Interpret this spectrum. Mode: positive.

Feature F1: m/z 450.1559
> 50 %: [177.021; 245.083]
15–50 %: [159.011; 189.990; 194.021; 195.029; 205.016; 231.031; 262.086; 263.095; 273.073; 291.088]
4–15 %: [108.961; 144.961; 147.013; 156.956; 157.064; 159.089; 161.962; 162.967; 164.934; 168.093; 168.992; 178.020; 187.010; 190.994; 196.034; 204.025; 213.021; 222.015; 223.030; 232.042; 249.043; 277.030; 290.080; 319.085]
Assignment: Formula candidates: C20H29NNaO7S+ (score 0.08, explains 93%). Eluted at 1.8 min.

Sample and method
Organism: Mus musculus
Acquired on: impact
Study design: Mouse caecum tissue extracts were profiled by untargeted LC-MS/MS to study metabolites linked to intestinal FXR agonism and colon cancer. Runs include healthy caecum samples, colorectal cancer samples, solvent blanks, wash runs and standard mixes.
Extract: methanol-water (1:1)
Health: healthy
Method: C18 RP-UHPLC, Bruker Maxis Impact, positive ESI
Material: caecum tissue
Study: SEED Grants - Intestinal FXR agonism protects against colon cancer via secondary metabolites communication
Tags: SEED Grants, Mouse, GNPS, Metabolomics
Repository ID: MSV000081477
